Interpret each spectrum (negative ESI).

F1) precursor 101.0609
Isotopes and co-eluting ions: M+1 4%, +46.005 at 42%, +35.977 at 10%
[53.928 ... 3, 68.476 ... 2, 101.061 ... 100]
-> Ion formula C5H9O2-; adduct and structure open. This scan alone may not settle the call. RT 3 s. Energy setting: 77.

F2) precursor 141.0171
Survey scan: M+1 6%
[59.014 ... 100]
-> Ion formula probably C4H6NaO4-. Another ion of the same compound would help confirm this. Confidence 0.89. RT 3 s. Energy setting: 77.
Peak assignments: 59.014 C2H3O2- (loss of C2H3NaO2)

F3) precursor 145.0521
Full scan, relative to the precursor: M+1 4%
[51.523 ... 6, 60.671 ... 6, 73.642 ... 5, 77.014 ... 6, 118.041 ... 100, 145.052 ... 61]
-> C7H5N4-; most likely C7H6N4 as [M-H]-. No structure assigned. Confidence 0.98. RT 3 s. Energy setting: 77.
Peak assignments: 145.052 C7H5N4- precursor | 118.041 C6H4N3- (loss of HCN) | 77.014 C4HN2- (loss of C3H4N2)

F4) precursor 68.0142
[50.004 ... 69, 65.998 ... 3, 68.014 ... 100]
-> C3H2NO-; most likely C3H3NO as [M-H]-. No structure assigned. Confidence 0.89. RT 4 s. Energy setting: 77.
Peak assignments: 68.014 C3H2NO- precursor | 50.004 C3N- (loss of H2O)

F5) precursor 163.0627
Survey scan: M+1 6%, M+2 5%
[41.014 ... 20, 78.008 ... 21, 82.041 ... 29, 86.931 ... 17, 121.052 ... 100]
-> C7H7N4O-; most likely C7H8N4O as [M-H]-. No structure assigned. Confidence 0.81. RT 4 s. Energy setting: 77.
Peak assignments: 121.052 C5H5N4- (loss of C2H2O) | 82.041 C3H4N3- (loss of C4H3NO)

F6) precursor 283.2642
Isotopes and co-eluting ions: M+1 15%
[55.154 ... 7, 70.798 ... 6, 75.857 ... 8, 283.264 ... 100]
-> Ion formula C18H35O2-; adduct and structure open. This scan alone may not settle the call. RT 4 s. Energy setting: 77.

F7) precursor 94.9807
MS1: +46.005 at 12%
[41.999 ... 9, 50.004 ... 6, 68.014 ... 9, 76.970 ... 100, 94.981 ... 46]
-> Reads as inorganic or metal-containing ion. Confidence 0.80. RT 4 s. Energy setting: 77.

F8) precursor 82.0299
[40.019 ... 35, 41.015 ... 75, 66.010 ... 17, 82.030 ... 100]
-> Ion formula C4H4NO-; adduct and structure open. Possibly formed in the source. The spectrum may be mixed. RT 4 s. Energy setting: 77.

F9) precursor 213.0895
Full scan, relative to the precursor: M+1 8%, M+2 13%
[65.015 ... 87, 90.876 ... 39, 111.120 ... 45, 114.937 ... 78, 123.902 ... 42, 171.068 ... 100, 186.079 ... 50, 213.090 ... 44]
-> C10H9N6-; most likely C10H10N6 as [M-H]-. No structure assigned. This scan alone may not settle the call. Confidence 0.83. RT 5 s. Energy setting: 77.
Structure candidates for C10H10N6 [M-H]-, most likely first: Cc1ccc2nc(N)nc-2c2[nH]c(N)nc12: 0.07 | parazoanthoxanthin A, Cc1c2nc(N)nc-2ccc2[nH]c(N)nc12: 0.06 | none of these: 0.87
Peak assignments: 213.090 C10H9N6- precursor | 186.079 C9H8N5- (loss of HCN) | 171.068 C9H7N4- (loss of CH2N2) | 65.015 C3HN2- (loss of C7H8N4)

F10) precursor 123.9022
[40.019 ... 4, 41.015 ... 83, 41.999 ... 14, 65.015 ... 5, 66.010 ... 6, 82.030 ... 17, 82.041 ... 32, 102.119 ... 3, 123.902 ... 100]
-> No confident match or formula. The spectrum may be mixed. RT 5 s. Energy setting: 77.

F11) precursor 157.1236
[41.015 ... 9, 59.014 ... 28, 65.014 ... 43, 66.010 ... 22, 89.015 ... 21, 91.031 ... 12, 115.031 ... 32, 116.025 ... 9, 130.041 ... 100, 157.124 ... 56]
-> C9H17O2-; most likely C9H18O2 as [M-H]-. No structure assigned. Some main peaks are unassigned, so the spectrum may be mixed. The spectrum may be mixed. RT 5 s. Energy setting: 77.

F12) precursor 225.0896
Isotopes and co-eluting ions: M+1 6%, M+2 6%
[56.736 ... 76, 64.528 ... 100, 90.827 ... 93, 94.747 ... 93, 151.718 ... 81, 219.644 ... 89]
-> Ion formula C11H9N6-; adduct and structure open. This scan alone may not settle the call. Some main peaks are unassigned, so the spectrum may be mixed. RT 5 s. Energy setting: 77.

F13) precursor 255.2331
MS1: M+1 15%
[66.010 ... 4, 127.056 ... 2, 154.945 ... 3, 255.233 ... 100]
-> Ion formula probably C16H31O2-. RT 6 s. Energy setting: 77.

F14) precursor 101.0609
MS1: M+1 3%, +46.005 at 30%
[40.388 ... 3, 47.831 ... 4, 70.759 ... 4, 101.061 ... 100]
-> Ion formula C5H9O2-; adduct and structure open. This scan alone may not settle the call. RT 6 s. Energy setting: 77.

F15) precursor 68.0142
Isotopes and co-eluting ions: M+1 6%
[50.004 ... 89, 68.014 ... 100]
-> C3H2NO-; most likely C3H3NO as [M-H]-. No structure assigned. This scan alone may not settle the call. Confidence 0.84. RT 7 s. Energy setting: 77.
Peak assignments: 68.014 C3H2NO- precursor | 50.004 C3N- (loss of H2O)

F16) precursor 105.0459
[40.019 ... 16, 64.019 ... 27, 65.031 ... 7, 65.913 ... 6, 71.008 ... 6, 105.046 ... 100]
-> C6H5N2-; most likely C6H6N2 as [M-H]-. No structure assigned. Confidence 0.89. RT 7 s. Energy setting: 77.
Peak assignments: 105.046 C6H5N2- precursor | 64.019 C4H2N- (loss of C2H3N) | 40.019 C2H2N- (loss of C4H3N)

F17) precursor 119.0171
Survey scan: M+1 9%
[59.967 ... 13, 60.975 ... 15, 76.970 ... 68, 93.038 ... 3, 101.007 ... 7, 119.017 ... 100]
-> Ion formula probably C4H7O2S-. Likely class: Sulfonyls. Confidence 0.51. RT 8 s. Energy setting: 77.
Peak assignments: 119.017 C4H7O2S- precursor | 101.007 C4H5OS- (loss of H2O) | 76.970 CHO2S- (loss of C3H6) | 60.975 CHOS- (loss of C3H6O)

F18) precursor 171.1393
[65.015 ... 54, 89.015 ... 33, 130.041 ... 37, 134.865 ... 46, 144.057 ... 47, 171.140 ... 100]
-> C10H19O2-; most likely C10H20O2 as [M-H]-. No structure assigned. The spectrum may be mixed. RT 9 s. Energy setting: 77.

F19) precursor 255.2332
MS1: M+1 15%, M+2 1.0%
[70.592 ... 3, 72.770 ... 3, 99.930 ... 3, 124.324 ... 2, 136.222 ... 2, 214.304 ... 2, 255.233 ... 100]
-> Ion formula C16H31O2-; adduct and structure open. This scan alone may not settle the call. RT 10 s. Energy setting: 77.

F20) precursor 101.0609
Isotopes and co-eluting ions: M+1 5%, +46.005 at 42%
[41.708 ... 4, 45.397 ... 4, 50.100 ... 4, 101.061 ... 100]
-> Ion formula C5H9O2-; adduct and structure open. This scan alone may not settle the call. RT 10 s. Energy setting: 77.

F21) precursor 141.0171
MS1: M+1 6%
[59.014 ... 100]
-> Ion formula probably C4H6NaO4-. Another ion of the same compound would help confirm this. Confidence 0.86. RT 10 s. Energy setting: 77.
Peak assignments: 59.014 C2H3O2- (loss of C2H3NaO2)

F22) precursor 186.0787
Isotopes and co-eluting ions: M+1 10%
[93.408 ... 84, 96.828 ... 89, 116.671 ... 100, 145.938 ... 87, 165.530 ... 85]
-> Ion formula probably C9H8N5-. This scan alone may not settle the call. Some main peaks are unassigned, so the spectrum may be mixed. RT 11 s. Energy setting: 77.

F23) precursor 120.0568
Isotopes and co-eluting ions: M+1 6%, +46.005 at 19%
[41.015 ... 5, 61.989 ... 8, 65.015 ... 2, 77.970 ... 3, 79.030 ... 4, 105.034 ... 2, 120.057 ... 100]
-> Ion formula C6H6N3-; adduct and structure open. Confidence 0.97. RT 11 s. Energy setting: 77.
Peak assignments: 120.057 C6H6N3- precursor | 105.034 C5H3N3-• | 79.030 C4H3N2- (loss of C2H3N) | 65.015 C3HN2- (loss of C3H5N)

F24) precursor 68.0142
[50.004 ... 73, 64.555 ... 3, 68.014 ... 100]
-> C3H2NO-; most likely C3H3NO as [M-H]-. No structure assigned. This scan alone may not settle the call. Confidence 0.91. RT 11 s. Energy setting: 77.
Peak assignments: 68.014 C3H2NO- precursor | 50.004 C3N- (loss of H2O)

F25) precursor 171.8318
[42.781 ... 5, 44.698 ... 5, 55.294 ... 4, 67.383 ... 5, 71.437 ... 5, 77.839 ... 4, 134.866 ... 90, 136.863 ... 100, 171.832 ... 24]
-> Reads as inorganic or metal-containing ion. This scan alone may not settle the call. Confidence 0.78. The spectrum may be mixed. RT 11 s. Energy setting: 77.

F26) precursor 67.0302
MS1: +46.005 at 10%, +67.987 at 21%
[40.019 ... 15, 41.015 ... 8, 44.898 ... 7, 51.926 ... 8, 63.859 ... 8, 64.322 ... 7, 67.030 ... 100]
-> Ion formula C3H3N2-; adduct and structure open. RT 11 s. Energy setting: 77.

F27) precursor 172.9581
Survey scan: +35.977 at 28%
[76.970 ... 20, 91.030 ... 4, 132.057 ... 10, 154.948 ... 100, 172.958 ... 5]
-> Ion formula C2H5O5S2-; adduct and structure open. This scan alone may not settle the call. Confidence 0.91. RT 12 s. Energy setting: 77.
Peak assignments: 172.958 C2H5O5S2- precursor | 154.948 C2H3O4S2- (loss of H2O) | 76.970 CHO2S- (loss of CH4O3S)

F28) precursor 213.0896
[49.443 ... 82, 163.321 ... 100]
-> Ion formula probably C10H9N6-. This scan alone may not settle the call. The spectrum may be mixed. RT 12 s. Energy setting: 77.

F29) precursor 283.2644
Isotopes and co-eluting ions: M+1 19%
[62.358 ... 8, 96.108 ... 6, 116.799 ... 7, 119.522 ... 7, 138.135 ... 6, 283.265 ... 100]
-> Ion formula C18H35O2-; adduct and structure open. This scan alone may not settle the call. RT 12 s. Energy setting: 77.

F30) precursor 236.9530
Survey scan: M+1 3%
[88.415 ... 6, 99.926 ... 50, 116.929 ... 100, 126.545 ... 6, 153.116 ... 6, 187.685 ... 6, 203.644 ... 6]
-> Reads as inorganic or metal-containing ion. This scan alone may not settle the call. Confidence 0.78. RT 12 s. Energy setting: 77.

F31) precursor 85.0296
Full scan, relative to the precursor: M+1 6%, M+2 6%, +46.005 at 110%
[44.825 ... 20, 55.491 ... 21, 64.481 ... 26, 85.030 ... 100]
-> Ion formula probably C4H5O2-. This scan alone may not settle the call. RT 12 s. Energy setting: 77.

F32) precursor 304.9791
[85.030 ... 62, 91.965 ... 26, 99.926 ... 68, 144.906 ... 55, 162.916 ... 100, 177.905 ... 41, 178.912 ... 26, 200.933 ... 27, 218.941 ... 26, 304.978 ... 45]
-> Reads as inorganic or metal-containing ion. Confidence 0.80. RT 12 s. Energy setting: 77.

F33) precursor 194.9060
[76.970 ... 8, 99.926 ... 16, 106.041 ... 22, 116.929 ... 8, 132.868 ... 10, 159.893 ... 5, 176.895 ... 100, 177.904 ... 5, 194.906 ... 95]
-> Reads as inorganic or metal-containing ion. Confidence 0.80. RT 13 s. Energy setting: 77.

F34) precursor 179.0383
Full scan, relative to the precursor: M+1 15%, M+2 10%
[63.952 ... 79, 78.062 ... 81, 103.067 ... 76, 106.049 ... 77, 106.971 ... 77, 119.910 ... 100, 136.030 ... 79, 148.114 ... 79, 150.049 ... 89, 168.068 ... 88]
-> Ion formula probably C6H11O4S-. This scan alone may not settle the call. Some main peaks are unassigned, so the spectrum may be mixed. RT 13 s. Energy setting: 77.

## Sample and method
Organism or sample type: Escherichia coli
MS platform: Thermo Orbitrap Exploris 240
Strain: clinical isolate
Treatment: untreated growth control
Time: 2 h
Material: bacterial cell pellet
Run details: sample source: E coli bacteria medium supernatant
Study: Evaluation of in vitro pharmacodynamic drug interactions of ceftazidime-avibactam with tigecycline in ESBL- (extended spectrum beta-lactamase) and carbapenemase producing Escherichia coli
